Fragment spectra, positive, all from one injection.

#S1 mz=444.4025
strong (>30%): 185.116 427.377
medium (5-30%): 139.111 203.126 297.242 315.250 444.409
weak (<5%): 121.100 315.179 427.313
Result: Best ion formula, uncertain: C26H54NO4+. Another ion of the same compound would help confirm this. It comes off at 5.5 min.
Peaks:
121.100 C9H13+
185.116 C10H17O3+
427.377 C26H51O4+ (NH3 lost)
444.409 C26H54NO4+ precursor

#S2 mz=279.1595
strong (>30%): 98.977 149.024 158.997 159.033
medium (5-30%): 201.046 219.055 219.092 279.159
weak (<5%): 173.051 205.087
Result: Reads as calcium adduct ion (CaC10H27N2O4+). It comes off at 5.5 min.

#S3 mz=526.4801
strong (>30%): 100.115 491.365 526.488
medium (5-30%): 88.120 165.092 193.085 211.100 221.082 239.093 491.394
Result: Best ion formula, uncertain: C32H64NO4+. A better scan would help confirm this. It comes off at 5.5 min.

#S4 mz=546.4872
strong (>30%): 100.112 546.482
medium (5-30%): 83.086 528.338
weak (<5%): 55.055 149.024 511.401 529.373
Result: Candidate ion formulas, none certain: C35H64NO3+ (score 0.75, explains 56%). Top candidate: [M+H]+ of C35H63NO3. Assuming C35H64NO3+: main product ions: 100.112 C6H14N+, 83.086 C6H11+. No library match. It comes off at 5.5 min.

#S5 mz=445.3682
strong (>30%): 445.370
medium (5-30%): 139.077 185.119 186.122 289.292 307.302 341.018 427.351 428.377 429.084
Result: Best ion formula, uncertain: C29H49O3+. A better scan would help confirm this. It comes off at 5.5 min.

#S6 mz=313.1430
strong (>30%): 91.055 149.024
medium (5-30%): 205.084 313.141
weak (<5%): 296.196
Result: [M+H]+ of C19H20O4; probably Benzyl butyl phthalate, CCCCOC(=O)c1ccccc1C(=O)OCc1ccccc1 or a near isomer. It comes off at 5.4 min.
Peaks:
91.055 C7H7+
149.024 C8H5O3+
313.141 C19H21O4+ precursor
Structure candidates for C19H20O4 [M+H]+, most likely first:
Benzyl butyl phthalate, CCCCOC(=O)c1ccccc1C(=O)OCc1ccccc1: 0.45
not listed: 0.55

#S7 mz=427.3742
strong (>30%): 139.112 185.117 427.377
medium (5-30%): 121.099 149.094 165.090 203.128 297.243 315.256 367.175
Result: Ion C26H51O4+, likely [M+H]+ of C26H50O4; structure open. A better scan would help confirm this. It comes off at 5.5 min.
Peaks:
139.112 C9H15O+
185.117 C10H17O3+
203.128 C10H19O4+
297.243 C18H33O3+
427.377 C26H51O4+ precursor
Structure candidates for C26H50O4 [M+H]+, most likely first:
Dioctyl sebacate, CCCCCCCCOC(=O)CCCCCCCCC(=O)OCCCCCCCC: 0.29
bis (2ethylhexyl) sebacate, CCCCC(CC)COC(=O)CCCCCCCCC(=O)OCC(CC)CCCC: 0.06
10-O-(2-ethylhexyl) 1-O-octyl decanedioate, CCCCCCCCOC(=O)CCCCCCCCC(=O)OCC(CC)CCCC: 0.04
bis(6-methylheptyl) decanedioate, CC(C)CCCCCOC(=O)CCCCCCCCC(=O)OCCCCCC(C)C: 0.03
not listed: 0.58

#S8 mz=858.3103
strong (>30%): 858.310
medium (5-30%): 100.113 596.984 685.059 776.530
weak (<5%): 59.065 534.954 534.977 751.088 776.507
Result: Low-mass fragments fit 100.113 C6H14N+. Formula: undetermined. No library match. It comes off at 5.6 min.

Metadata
Source: Rattus norvegicus
Study design: Plasma metabolomics of rats selected for high or low response to training (HRT, LRT) or high or low intrinsic running capacity (HCR, LCR). Aged rats were trained or left untrained, and young, mature and old animals were compared.
This injection: material: plasma; method: RP LC-QTOF
Title: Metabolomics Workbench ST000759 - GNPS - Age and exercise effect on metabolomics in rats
